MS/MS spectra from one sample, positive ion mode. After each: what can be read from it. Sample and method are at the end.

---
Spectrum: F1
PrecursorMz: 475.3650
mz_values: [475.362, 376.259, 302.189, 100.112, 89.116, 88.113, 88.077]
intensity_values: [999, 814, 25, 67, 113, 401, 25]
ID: By mass alone: 100.112 C6H14N+, 88.113 C5H14N+. It comes off at 0.5 min.

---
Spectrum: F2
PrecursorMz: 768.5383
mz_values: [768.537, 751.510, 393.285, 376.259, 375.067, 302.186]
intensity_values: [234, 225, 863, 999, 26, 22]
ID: Best ion formula, uncertain: C42H70N7O6+. Another ion of the same compound would help confirm this. Confidence 0.65. It comes off at 0.5 min.
Fragment ions: m/z 376.259 C21H34N3O3+; m/z 393.285 C21H37N4O3+; m/z 751.510 C42H67N6O6+; m/z 768.537 C42H70N7O6+ (precursor)

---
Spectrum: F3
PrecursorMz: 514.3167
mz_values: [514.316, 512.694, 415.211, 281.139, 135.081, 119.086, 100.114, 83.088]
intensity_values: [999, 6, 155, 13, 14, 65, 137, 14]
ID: By mass alone: 135.081 C9H11O+, 119.086 C9H11+. It comes off at 0.5 min.

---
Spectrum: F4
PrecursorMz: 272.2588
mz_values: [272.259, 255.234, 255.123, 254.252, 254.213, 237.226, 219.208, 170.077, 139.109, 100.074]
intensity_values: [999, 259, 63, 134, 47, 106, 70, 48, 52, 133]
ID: Composition C16H34NO2+; not identified further. It comes off at 1.0 min.

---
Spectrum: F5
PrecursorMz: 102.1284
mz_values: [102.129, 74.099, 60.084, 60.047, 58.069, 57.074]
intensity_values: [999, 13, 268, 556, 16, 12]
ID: Best ion formula, uncertain: C6H16N+. It comes off at 1.2 min.

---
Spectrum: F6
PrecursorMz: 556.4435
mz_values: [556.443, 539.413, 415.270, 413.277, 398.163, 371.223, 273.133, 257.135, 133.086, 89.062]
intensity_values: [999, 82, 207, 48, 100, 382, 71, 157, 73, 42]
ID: Best ion formula, uncertain: C28H62NO9+. This scan alone may not settle the call. It comes off at 1.2 min.

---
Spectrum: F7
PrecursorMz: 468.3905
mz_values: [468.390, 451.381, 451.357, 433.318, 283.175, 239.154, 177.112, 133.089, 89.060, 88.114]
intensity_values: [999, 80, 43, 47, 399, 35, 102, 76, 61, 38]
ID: Best ion formula, uncertain: C24H54NO7+. The call may need more than this one scan. Confidence 0.68. It comes off at 1.2 min.
Fragment ions: m/z 283.175 C12H27O7+; m/z 468.390 C24H54NO7+ (precursor)

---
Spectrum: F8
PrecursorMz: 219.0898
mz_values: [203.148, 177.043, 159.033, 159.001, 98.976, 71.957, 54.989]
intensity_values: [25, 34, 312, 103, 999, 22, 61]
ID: Reads as metal adduct ion. Confidence 0.71. It comes off at 1.3 min.

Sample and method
Organism: Mus musculus
Genotype: db/db
Enos background: +/+
Health: diabetic
Material: retina
Title: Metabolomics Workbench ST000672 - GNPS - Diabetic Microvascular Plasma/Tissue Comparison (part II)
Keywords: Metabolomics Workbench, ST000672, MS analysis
